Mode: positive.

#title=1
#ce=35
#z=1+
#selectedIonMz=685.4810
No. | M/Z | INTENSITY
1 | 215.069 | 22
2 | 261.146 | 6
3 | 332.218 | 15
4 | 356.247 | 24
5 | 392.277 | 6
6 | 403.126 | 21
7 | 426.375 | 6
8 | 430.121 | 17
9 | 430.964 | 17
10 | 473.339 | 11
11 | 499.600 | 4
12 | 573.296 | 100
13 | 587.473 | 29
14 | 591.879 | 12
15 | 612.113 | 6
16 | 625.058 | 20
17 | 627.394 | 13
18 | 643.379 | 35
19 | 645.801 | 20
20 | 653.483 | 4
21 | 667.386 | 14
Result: Best ion formula, uncertain: C38H70O8P+. This scan alone may not settle the call. Much of the strong signal is not assigned to this ion. Elutes at 46.4 min.

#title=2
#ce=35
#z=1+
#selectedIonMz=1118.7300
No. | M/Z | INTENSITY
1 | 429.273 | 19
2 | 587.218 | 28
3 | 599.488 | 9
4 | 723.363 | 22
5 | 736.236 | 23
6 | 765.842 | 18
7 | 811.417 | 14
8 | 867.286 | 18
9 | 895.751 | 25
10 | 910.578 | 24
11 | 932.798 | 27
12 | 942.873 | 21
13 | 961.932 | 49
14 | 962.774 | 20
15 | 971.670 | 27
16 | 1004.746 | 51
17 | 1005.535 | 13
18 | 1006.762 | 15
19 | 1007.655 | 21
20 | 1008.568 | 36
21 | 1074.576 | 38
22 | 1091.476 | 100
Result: Best ion formula, uncertain: C60H96N9O11+. Another ion of the same compound would help confirm this. Much of the strong signal is not assigned to this ion. Elutes at 46.4 min.

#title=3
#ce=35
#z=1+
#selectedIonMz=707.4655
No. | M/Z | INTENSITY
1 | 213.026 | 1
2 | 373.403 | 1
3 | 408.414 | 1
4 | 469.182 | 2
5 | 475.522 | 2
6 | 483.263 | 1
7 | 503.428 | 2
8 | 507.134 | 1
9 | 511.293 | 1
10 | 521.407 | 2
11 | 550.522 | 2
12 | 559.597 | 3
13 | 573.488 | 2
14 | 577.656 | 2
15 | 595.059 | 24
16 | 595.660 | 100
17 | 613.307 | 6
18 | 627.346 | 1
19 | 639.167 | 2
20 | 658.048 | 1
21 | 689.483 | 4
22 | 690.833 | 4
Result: Best ion formula, uncertain: C38H69NaO8P+. Another ion of the same compound would help confirm this. Much of the strong signal is not assigned to this ion. Elutes at 46.4 min.

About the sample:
Organism listed for the study: Brassica oleracea var. capitata
Acquired on: LTQ-FT (Thermo Fisher Scientific)
Run details: cultivar: Satsukiou; tissue: leaf; organism: Brassica oleracea var. capitata
Data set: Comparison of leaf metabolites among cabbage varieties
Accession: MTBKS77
